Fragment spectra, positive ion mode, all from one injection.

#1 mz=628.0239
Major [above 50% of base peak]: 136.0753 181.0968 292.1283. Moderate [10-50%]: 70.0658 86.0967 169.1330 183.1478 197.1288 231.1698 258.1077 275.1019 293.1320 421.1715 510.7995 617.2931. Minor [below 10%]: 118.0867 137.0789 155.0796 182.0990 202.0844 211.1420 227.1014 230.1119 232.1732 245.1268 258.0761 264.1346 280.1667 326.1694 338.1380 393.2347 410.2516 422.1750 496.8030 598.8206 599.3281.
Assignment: Small ions: 118.0867 C5H12NO2+, 86.0967 C5H12N+, 70.0658 C4H8N+. Retention time: 292 s.

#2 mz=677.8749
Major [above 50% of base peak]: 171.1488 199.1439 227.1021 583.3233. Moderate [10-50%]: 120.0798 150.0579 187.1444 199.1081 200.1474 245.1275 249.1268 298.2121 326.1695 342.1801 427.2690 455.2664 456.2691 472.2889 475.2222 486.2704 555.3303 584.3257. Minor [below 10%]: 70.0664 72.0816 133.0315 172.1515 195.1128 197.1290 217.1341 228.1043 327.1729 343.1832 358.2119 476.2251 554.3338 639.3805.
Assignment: Small ions: 120.0798 C8H10N+, 72.0816 C4H10N+. Retention time: 293 s.

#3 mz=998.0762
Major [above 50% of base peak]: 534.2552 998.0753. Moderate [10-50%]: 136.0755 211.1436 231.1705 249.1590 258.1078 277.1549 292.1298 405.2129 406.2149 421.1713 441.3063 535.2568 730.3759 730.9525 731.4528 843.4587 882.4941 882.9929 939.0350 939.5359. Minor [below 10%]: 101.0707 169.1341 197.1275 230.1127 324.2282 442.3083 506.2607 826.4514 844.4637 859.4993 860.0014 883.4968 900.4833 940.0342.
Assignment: Small ions: 169.1341 C9H17N2O+, 101.0707 C4H9N2O+. Retention time: 297 s.

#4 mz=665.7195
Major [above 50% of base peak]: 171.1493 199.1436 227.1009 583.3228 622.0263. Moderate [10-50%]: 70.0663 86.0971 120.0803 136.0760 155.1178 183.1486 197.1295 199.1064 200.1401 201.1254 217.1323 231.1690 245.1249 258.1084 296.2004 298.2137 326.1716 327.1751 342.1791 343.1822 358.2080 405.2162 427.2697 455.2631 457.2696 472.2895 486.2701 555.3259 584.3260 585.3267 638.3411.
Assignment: Small ions: 171.1493 C9H19N2O+, 155.1178 C8H15N2O+, 136.0760 C8H10NO+, 120.0803 C8H10N+, 86.0971 C5H12N+. Retention time: 298 s.

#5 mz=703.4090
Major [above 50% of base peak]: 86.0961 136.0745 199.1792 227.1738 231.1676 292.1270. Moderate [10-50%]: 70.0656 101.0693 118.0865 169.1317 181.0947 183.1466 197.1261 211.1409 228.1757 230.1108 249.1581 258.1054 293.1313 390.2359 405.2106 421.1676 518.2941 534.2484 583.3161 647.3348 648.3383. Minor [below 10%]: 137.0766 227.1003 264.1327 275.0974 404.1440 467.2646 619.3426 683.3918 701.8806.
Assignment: Small ions: 118.0865 C5H12NO2+, 86.0961 C5H12N+, 70.0656 C4H8N+. Retention time: 304 s.

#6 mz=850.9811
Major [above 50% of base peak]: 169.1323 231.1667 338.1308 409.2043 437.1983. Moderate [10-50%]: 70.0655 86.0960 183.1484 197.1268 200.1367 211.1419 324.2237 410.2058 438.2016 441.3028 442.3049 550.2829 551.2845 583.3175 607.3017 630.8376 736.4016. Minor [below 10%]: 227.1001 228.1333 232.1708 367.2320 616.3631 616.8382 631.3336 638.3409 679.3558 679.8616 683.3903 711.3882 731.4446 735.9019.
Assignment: Small ions: 86.0960 C5H12N+, 70.0655 C4H8N+. Retention time: 308 s.

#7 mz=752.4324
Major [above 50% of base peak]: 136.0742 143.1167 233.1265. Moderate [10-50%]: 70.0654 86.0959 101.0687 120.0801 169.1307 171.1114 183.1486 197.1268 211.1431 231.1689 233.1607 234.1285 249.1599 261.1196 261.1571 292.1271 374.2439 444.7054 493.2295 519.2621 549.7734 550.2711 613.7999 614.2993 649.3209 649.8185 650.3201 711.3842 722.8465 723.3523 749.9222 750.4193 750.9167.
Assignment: Small ions: 120.0801 C8H10N+, 86.0959 C5H12N+, 70.0654 C4H8N+. Retention time: 316 s.

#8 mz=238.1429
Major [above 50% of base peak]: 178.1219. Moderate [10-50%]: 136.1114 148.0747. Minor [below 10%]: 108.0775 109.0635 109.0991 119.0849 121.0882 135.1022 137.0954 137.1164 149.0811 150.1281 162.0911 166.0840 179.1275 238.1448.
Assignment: Likely formula C13H19NO3 ([M+H]+, ion C13H20NO3+). (p = 0.86). Retention time: 325 s.
Annotated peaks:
119.0849 C9H11+ (C4H9NO3 lost)
136.1114 C9H14N+ (C4H6O3 lost)
148.0747 C9H10NO+ (C4H10O2 lost)
162.0911 C10H12NO+ (C3H8O2 lost)
178.1219 C11H16NO+ (C2H4O2 lost)
238.1448 precursor

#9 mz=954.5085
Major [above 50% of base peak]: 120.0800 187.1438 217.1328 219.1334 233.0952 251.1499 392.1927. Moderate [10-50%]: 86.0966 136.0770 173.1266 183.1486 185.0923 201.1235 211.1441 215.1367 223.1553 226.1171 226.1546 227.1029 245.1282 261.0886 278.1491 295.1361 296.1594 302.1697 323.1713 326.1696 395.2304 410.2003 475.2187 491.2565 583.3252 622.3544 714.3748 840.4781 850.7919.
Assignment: Small ions: 120.0800 C8H10N+, 86.0966 C5H12N+. Retention time: 326 s.

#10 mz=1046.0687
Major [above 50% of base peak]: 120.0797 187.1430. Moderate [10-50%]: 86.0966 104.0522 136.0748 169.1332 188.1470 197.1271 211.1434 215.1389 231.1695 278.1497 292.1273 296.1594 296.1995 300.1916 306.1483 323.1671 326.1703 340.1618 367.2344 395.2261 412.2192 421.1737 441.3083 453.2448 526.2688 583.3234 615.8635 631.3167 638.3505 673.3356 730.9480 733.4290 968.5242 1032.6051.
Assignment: Small ions: 120.0797 C8H10N+, 86.0966 C5H12N+. Retention time: 333 s.

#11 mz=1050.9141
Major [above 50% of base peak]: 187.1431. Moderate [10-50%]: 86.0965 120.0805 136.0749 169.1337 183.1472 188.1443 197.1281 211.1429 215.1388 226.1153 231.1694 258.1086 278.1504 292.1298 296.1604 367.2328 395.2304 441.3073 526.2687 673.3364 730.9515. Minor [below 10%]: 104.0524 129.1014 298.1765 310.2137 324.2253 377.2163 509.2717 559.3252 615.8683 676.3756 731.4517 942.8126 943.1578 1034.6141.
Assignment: Small ions: 169.1337 C9H17N2O+, 120.0805 C8H10N+, 86.0965 C5H12N+. Retention time: 334 s.

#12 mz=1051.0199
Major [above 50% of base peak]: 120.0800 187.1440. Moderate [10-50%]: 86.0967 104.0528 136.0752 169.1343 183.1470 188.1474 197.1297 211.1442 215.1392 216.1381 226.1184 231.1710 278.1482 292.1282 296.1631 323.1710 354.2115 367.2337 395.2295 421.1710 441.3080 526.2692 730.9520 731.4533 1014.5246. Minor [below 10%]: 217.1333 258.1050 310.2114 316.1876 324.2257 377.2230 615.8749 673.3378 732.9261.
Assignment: Small ions: 169.1343 C9H17N2O+, 120.0800 C8H10N+, 86.0967 C5H12N+. Retention time: 336 s.

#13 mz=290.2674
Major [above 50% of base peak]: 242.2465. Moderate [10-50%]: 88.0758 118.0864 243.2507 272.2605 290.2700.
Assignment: Likely formula C16H35NO3 ([M+H]+, ion C16H36NO3+). Class: Organonitrogen compounds. (p = 0.81). Retention time: 348 s.
Structure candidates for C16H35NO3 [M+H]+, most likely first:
N,N-bis(2-hydroxyethyl)dodecan-1-amine oxide, CCCCCCCCCCCC[N+]([O-])(CCO)CCO, p=0.46
not listed, p=0.54
Annotated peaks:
88.0758 C4H10NO+
118.0864 C5H12NO2+ (C11H24O lost)
242.2465 C15H32NO+ (CH4O2 lost)
290.2700 precursor

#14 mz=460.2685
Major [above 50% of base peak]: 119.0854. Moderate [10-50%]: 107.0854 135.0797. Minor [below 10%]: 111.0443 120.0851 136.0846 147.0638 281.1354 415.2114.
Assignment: Small ions: 119.0854 C9H11+, 107.0854 C8H11+. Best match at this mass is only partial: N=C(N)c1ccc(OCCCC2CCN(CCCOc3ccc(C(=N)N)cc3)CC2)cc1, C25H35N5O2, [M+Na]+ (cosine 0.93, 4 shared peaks). Retention time: 378 s.

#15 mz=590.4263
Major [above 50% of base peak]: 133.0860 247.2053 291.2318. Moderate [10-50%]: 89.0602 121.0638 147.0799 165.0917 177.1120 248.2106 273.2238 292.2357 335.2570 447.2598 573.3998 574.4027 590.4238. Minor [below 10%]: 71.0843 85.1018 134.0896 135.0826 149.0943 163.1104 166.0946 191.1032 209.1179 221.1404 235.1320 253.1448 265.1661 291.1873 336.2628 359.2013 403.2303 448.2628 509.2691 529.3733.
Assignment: [M+NH4]+ of C31H56O9; a weak lead is CCCCCCCCCc1ccc(OCCOCCOCCOCCOCCOCCOCCOCCO)cc1 or something close to it. Class: Benzene and substituted derivatives. (p = 0.52). Retention time: 458 s.
Structure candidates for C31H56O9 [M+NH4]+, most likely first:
CCCCCCC(C)(C)c1ccc(OCCOCCOCCOCCOCCOCCOCCOCCO)cc1, p=0.19
CCCCCCCCCc1ccc(OCCOCCOCCOCCOCCOCCOCCOCCO)cc1, p=0.19
not listed, p=0.62
Annotated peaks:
85.1018 C6H13+
121.0638 C8H9O+
147.0799 C10H11O+
165.0917 C10H13O2+
209.1179 C12H17O3+
247.2053 C17H27O+
291.2318 C19H31O2+
403.2303 C20H35O8+ (C11H25NO lost)
447.2598 C22H39O9+ (C9H21N lost)
529.3733 C29H53O8+ (C2H7NO lost)
573.3998 C31H57O9+ (NH3 lost)
590.4238 precursor

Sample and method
Source given for the study: food fermentation metagenome
MS platform: maXis
Preparation in this study: Standard ethanol extraction; C18 reversed-phase UHPLC on a Bruker maXis Impact, positive polarity LC-MS/MS.
Material: bloomy cheese
Method: C18 RP-UHPLC, positive, maXis Impact
Extract: ethanol
Food category: Cheese_cow_soft_bloomy
Dataset: GFOP - Food - Plate7 cheese
MassIVE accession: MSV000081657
